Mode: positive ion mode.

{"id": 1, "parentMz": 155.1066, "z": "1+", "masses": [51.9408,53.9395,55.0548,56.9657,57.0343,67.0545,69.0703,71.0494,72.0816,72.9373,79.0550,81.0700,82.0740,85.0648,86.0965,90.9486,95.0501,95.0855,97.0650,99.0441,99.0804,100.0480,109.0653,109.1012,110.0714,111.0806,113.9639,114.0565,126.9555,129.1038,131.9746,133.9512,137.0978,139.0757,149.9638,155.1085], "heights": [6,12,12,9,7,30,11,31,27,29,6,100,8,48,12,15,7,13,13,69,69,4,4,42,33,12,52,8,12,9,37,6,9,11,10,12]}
Neutral losses: CH2O2 to 109.1012, C4H8 to 99.0441, C2H4O2 to 95.0855. Small ions: 111.0806 C7H11O+, 109.1012 C8H13+, 97.0650 C6H9O+, 95.0855 C7H11+, 86.0965 C5H12N+, 81.0700 C6H9+, 79.0550 C6H7+, 71.0494 C4H7O+, 69.0703 C5H9+, 67.0545 C5H7+, 57.0343 C3H5O+, 55.0548 C4H7+. Retention 114 s.

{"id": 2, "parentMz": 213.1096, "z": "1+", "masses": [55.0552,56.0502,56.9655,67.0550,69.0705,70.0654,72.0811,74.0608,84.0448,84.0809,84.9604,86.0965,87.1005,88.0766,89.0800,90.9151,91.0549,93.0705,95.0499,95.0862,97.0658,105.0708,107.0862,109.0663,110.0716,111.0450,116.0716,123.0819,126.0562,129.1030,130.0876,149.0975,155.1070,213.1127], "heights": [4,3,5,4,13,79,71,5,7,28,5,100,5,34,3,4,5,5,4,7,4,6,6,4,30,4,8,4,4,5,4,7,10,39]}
Small ions: 84.0809 C5H10N+, 72.0811 C4H10N+, 70.0654 C4H8N+, 69.0705 C5H9+. Commonly read as 84.0809 (lysine or pipecolate immonium), 70.0654 (proline immonium), though other structures fit. Retention 116 s.

{"id": 3, "parentMz": 310.1722, "z": "1+", "masses": [60.0452,70.0654,72.0811,84.0446,84.0809,86.0965,95.0499,110.0714,111.0442,113.0609,115.0880,116.0720,120.0809,121.0286,129.1023,130.0517,130.0878,136.0760,137.0617,167.0362,187.1120,197.0473,197.0899,201.1293,205.1035,207.1167,208.1275,223.1146,232.1244,247.1479,264.1739,265.1582,266.1612,274.0963,293.1557,310.1729], "heights": [7,42,30,11,22,47,7,20,14,9,8,9,18,16,13,6,8,12,8,8,25,8,46,7,6,13,9,8,11,39,10,100,15,13,7,74], "ann": ["C2H6NO+","C4H8N+","C4H10N+","C4H6NO+","C5H10N+","C5H12N+","C6H7O+","C5H8N3+","C6H7O2+","","","","C8H10N+","C7H5O2+","C6H13N2O+","","","C8H10NO+","","","","","C7H14N2NaO3+","","","","","","","","","","","","","C13H25N3NaO4+ (precursor)"]}
Tentative composition C13H25N3NaO4+. Estimated probability 0.69. Retention 115 s.

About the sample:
Source: Mus musculus
Mass spectrometer: Q-Exactive
Preparation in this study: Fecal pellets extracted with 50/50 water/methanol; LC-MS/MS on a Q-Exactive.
This injection: dose: 8 weeks; latitude and longitude as deposited: 32.84 N, 117.26 W; time: collection 7; setting: In chamber; medium: high-fat diet; extract: 50/50 water/methanol; genotype: LDLR knockout; treatment: intermittent hypoxia (IHH); cage: 1; material: feces
Project: Mouse Fecal Metabolites
MassIVE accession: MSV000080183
